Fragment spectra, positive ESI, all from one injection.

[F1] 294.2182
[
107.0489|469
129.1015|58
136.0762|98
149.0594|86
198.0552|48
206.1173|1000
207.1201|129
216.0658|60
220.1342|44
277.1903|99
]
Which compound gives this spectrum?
Best ion formula, uncertain: C16H28N3O2+. Confidence 0.64. Retention 0.4 min.
Chance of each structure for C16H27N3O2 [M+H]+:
  NCCCCNCCCNC(=O)CCc1ccc(O)cc1 (in silico) (15%)
  other (85%)
Assigned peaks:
  277.1903: C16H25N2O2+ (NH3 lost)
  206.1173: C12H16NO2+ (C4H12N2 lost)
  149.0594: C9H9O2+ (C7H19N3 lost)
  136.0762: C8H10NO+ (C8H18N2O lost)
  107.0489: C7H7O+ (C9H21N3O lost)

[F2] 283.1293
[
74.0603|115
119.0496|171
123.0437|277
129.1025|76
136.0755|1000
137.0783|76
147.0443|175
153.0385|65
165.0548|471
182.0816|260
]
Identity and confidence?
Tentatively Thr-Tyr, CC(O)C(N)C(=O)NC(Cc1ccc(O)cc1)C(=O)O or a related isomer (C13H18N2O5, [M+H]+). Likely class: Carboxylic acids and derivatives. Confidence 0.61. Retention 0.4 min.
Chance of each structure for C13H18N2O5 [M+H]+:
  Thr-Tyr, CC(O)C(N)C(=O)NC(Cc1ccc(O)cc1)C(=O)O (61%)
  CC(OC(=O)C(N)Cc1ccc(O)cc1)C(N)C(=O)O (4%)
  CC(N)C(O)C(=O)NC(Cc1ccc(O)cc1)C(=O)O (in silico) (3%)
  other (32%)
Assigned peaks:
  182.0816: C9H12NO3+ (C4H7NO2 lost)
  165.0548: C9H9O3+ (C4H10N2O2 lost)
  147.0443: C9H7O2+ (C4H12N2O3 lost)
  136.0755: C8H10NO+ (C5H9NO4 lost)
  123.0437: C7H7O2+ (C6H12N2O3 lost)
  119.0496: C8H7O+ (C5H12N2O4 lost)
  74.0603: C3H8NO+

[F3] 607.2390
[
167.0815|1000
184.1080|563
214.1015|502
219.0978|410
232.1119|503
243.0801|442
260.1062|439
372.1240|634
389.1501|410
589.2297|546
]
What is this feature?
Likely CSCCC(NC(=O)C(N)CCC(N)=O)C(=O)NC(CCC(=O)O)C(=O)NC(C)C(=O)NC(CCC(=O)O)C(=O)O or a close isomer (C23H38N6O11S, [M+H]+). Confidence 0.70. Retention 0.6 min.
Chance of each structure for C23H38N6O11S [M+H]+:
  CSCCC(NC(=O)C(N)CCC(N)=O)C(=O)NC(CCC(=O)O)C(=O)NC(C)C(=O)NC(CCC(=O)O)C(=O)O (70%)
  other (30%)
Assigned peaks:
  589.2297: C23H37N6O10S+ (H2O lost)
  167.0815: C8H11N2O2+

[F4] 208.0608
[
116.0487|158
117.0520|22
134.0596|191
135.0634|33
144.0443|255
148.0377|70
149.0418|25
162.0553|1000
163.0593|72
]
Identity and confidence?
Ion C10H10NO4+, likely [M+H]+ of C10H9NO4; structure open. A better scan would help confirm this. Confidence 0.92. Retention 1.7 min.
Chance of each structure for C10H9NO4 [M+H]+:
  2-(7-hydroxy-2-oxo-1,3-dihydroindol-3-yl)acetic acid, O=C(O)CC1C(=O)Nc2c(O)cccc21 (12%)
  2-(6-hydroxy-2-oxo-1,3-dihydroindol-3-yl)acetic acid, O=C(O)CC1C(=O)Nc2cc(O)ccc21 (4%)
  2-(5-hydroxy-2-oxo-1,3-dihydroindol-3-yl)acetic acid, O=C(O)CC1C(=O)Nc2ccc(O)cc21 (in silico) (3%)
  other (81%)
Assigned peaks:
  162.0553: C9H8NO2+ (CH2O2 lost)
  148.0377: C8H6NO2+ (C2H4O2 lost)
  144.0443: C9H6NO+ (CH2O2 + H2O lost)
  134.0596: C8H8NO+ (C2H2O3 lost)
  116.0487: C8H6N+ (C2H4O4 lost)

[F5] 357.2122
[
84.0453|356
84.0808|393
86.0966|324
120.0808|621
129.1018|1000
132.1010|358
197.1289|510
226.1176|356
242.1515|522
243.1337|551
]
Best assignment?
Ion C16H29N4O5+, likely [M+H]+ of C16H28N4O5; structure open. A better scan would help confirm this. Confidence 0.83. Retention 2.7 min.
Chance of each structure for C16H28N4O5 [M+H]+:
  Pro-Gln-Ile, CCC(C)C(NC(=O)C(CCC(N)=O)NC(=O)C1CCCN1)C(=O)O (14%)
  other (86%)
Assigned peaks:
  243.1337: C11H19N2O4+ (C5H10N2O lost)
  226.1176: C10H16N3O3+ (C6H13NO2 lost)
  132.1010: C6H14NO2+
  86.0966: C5H12N+
  84.0808: C5H10N+
  84.0453: C4H6NO+

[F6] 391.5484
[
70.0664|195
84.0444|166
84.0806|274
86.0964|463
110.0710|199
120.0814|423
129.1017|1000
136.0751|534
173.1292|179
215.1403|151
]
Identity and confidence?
Low-mass fragments fit 86.0964 C5H12N+, 84.0806 C5H10N+, 84.0444 C4H6NO+, 70.0664 C4H8N+. Possible markers: 86.0964 (leucine or isoleucine immonium), 84.0806 (lysine or pipecolate immonium), 84.0444 (glutamate or glutamine fragment). No formula scored well. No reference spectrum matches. Retention 2.7 min.

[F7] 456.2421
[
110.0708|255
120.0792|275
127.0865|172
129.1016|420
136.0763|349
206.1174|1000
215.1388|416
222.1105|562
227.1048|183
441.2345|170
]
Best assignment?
Best ion formula, uncertain: C23H38NO6S+. The call may need more than this one scan. Confidence 0.59. Retention 2.9 min.
Assigned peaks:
  227.1048: C15H15O2+
  222.1105: C12H16NO3+

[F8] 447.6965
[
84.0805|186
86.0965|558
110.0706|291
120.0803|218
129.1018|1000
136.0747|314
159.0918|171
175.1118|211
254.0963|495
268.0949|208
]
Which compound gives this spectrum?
Low-mass fragments fit 86.0965 C5H12N+, 84.0805 C5H10N+. Possible markers: 86.0965 (leucine or isoleucine immonium), 84.0805 (lysine or pipecolate immonium). No formula scored well. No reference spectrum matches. Retention 3.1 min.

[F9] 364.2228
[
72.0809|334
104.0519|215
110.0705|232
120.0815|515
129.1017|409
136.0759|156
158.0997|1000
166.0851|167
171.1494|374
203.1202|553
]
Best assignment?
Ion C19H30N3O4+, likely [M+H]+ of C19H29N3O4; structure open. Likely class: Polypeptides. Confidence 0.77. Retention 3.2 min.
Assigned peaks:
  171.1494: C9H19N2O+ (C10H11NO3 lost)
  166.0851: C9H12NO2+ (C10H18N2O2 lost)
  136.0759: C8H10NO+
  110.0705: C5H8N3+
  72.0809: C4H10N+

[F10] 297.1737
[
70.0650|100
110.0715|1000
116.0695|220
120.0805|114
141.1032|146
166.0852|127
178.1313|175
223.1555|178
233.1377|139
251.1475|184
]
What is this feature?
Low-mass fragments fit 116.0695 C5H10NO2+, 70.0650 C4H8N+. No formula scored well. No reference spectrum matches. Retention 3.2 min.

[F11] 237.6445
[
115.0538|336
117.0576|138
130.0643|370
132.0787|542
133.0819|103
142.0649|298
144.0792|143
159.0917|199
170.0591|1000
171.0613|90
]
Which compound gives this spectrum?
No formula scored well. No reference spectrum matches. Retention 3.2 min.

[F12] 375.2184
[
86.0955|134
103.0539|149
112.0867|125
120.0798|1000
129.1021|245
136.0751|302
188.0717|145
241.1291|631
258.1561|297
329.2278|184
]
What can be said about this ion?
Best ion formula, uncertain: C16H31N4O6+. The call may need more than this one scan. Confidence 0.70. Retention 3.3 min.
Assigned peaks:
  136.0751: C8H10NO+
  112.0867: C5H10N3+
  103.0539: C8H7+
  86.0955: C5H12N+

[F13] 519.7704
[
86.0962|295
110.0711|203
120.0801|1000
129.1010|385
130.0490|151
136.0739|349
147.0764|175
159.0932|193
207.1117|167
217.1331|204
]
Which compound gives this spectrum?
Low-mass fragments fit 86.0962 C5H12N+. Possible markers: 86.0962 (leucine or isoleucine immonium). No formula scored well. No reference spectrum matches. Retention 3.3 min.

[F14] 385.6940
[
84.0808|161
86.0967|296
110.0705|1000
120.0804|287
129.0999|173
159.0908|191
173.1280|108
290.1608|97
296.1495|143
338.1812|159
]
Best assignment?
Low-mass fragments fit 86.0967 C5H12N+, 84.0808 C5H10N+. Possible markers: 86.0967 (leucine or isoleucine immonium), 84.0808 (lysine or pipecolate immonium). No formula scored well. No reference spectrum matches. Retention 3.4 min.

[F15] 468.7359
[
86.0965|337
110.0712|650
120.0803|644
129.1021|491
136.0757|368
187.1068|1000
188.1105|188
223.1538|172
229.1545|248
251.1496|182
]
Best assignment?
Low-mass fragments fit 86.0965 C5H12N+. Possible markers: 86.0965 (leucine or isoleucine immonium). No formula scored well. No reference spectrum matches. Retention 3.5 min.

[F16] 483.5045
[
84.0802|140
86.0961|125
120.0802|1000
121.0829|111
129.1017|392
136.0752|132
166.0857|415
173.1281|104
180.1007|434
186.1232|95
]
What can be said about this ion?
Low-mass fragments fit 86.0961 C5H12N+, 84.0802 C5H10N+. No formula scored well. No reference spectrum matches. Retention 3.5 min.

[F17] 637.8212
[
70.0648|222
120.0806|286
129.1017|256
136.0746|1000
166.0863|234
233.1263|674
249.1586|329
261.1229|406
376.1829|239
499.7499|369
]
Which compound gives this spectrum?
Low-mass fragments fit 70.0648 C4H8N+. Possible markers: 70.0648 (proline immonium). No formula scored well. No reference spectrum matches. Retention 3.7 min.

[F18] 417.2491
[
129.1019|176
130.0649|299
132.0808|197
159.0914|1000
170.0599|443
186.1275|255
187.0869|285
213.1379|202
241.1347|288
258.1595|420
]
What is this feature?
Tentatively CC(C)CC(NC(=O)C(NC(=O)C(N)Cc1c[nH]c2ccccc12)C(C)C)C(=O)O or a related isomer (C22H32N4O4, [M+H]+). Confidence 0.52. Retention 3.8 min.
Chance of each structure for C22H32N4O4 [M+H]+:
  CC(C)CC(NC(=O)C(NC(=O)C(N)Cc1c[nH]c2ccccc12)C(C)C)C(=O)O (24%)
  CCC(C)C(NC(=O)C(NC(=O)C(N)Cc1c[nH]c2ccccc12)C(C)C)C(=O)O (7%)
  other (69%)
Assigned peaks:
  258.1595: C15H20N3O+ (C7H13NO3 lost)
  213.1379: C14H17N2+
  187.0869: C11H11N2O+
  186.1275: C13H16N+
  170.0599: C11H8NO+
  159.0914: C10H11N2+
  132.0808: C9H10N+
  130.0649: C9H8N+

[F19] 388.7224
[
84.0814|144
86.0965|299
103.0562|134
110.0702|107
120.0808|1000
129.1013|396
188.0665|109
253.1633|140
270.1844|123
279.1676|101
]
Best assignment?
Low-mass fragments fit 86.0965 C5H12N+, 84.0814 C5H10N+. Possible markers: 86.0965 (leucine or isoleucine immonium). No formula scored well. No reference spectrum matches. Retention 3.8 min.

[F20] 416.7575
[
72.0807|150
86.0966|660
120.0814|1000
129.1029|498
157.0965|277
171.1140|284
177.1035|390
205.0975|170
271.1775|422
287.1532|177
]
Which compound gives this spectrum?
Low-mass fragments fit 86.0966 C5H12N+, 72.0807 C4H10N+. Possible markers: 86.0966 (leucine or isoleucine immonium). No formula scored well. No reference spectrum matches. Retention 3.8 min.

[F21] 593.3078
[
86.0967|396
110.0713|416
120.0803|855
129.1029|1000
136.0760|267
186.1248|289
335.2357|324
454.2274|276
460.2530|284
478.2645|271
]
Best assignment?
Low-mass fragments fit 86.0967 C5H12N+. Possible markers: 86.0967 (leucine or isoleucine immonium). No formula scored well. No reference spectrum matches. Retention 3.9 min.

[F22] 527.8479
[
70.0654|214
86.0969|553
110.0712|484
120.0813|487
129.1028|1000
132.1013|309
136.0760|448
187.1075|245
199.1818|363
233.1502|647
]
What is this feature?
Low-mass fragments fit 86.0969 C5H12N+, 70.0654 C4H8N+. Possible markers: 86.0969 (leucine or isoleucine immonium), 70.0654 (proline immonium). No formula scored well. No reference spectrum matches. Retention 3.9 min.

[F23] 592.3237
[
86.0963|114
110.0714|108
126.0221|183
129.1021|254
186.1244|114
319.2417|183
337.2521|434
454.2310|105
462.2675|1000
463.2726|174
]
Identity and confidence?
Low-mass fragments fit 86.0963 C5H12N+. No formula scored well. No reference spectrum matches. Retention 3.9 min.

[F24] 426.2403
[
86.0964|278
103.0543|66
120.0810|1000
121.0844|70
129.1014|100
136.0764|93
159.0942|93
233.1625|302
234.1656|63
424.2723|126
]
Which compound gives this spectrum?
Tentatively Leu-Phe-Phe, CC(C)CC(N)C(=O)NC(Cc1ccccc1)C(=O)NC(Cc1ccccc1)C(=O)O or a related isomer (C24H31N3O4, [M+H]+). Likely class: Polypeptides. Confidence 0.52. Retention 3.9 min.
Chance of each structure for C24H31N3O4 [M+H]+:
  Phe-Leu-Phe, CC(C)CC(NC(=O)C(N)Cc1ccccc1)C(=O)NC(Cc1ccccc1)C(=O)O (25%)
  Leu-Phe-Phe, CC(C)CC(N)C(=O)NC(Cc1ccccc1)C(=O)NC(Cc1ccccc1)C(=O)O (14%)
  Phe-Phe-Leu, CC(C)CC(NC(=O)C(Cc1ccccc1)NC(=O)C(N)Cc1ccccc1)C(=O)O (4%)
  Phe-Ile-Phe, CCC(C)C(NC(=O)C(N)Cc1ccccc1)C(=O)NC(Cc1ccccc1)C(=O)O (3%)
  other (54%)
Assigned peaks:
  233.1625: C14H21N2O+ (C10H11NO3 lost)
  136.0764: C8H10NO+
  103.0543: C8H7+
  86.0964: C5H12N+

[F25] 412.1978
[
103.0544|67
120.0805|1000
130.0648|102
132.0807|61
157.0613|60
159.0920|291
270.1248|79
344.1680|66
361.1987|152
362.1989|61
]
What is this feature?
Low-mass fragments fit 130.0648 C9H8N+. No formula scored well. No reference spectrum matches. Retention 3.9 min.

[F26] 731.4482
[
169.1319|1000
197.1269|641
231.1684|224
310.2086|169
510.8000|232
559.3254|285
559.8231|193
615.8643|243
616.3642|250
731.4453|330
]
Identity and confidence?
No formula scored well. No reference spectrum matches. Retention 4.6 min.

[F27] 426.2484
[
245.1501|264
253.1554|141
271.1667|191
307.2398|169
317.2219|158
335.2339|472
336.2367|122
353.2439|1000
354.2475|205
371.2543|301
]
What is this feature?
No formula scored well. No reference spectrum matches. Retention 4.9 min.

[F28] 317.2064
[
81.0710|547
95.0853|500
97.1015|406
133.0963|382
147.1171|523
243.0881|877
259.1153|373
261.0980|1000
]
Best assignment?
The ion is C18H30NaO3+. Likely class: Fatty Acyls. This ion alone may not settle the call. Confidence 0.96. Retention 6.8 min.
Assigned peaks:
  147.1171: C11H15+ (C7H15NaO3 lost)
  97.1015: C7H13+
  95.0853: C7H11+
  81.0710: C6H9+

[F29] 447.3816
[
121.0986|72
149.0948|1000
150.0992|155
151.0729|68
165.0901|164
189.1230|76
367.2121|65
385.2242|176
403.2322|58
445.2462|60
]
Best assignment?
Tentative formulas, best first: C29H51O3+ 0.56. The first would be C29H50O3 as [M+H]+. If C29H51O3+: main product ions: 165.0901 C10H13O2+, 151.0729 C9H11O2+, 149.0948 C10H13O+, 121.0986 C9H13+. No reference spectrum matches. Retention 7.1 min.

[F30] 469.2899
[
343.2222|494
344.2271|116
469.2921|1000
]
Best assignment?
Best ion formula, uncertain: C27H42NaO5+. Confidence 0.52. Retention 7.9 min.

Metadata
Organism: Mus musculus
Mass spectrometer: impact
Study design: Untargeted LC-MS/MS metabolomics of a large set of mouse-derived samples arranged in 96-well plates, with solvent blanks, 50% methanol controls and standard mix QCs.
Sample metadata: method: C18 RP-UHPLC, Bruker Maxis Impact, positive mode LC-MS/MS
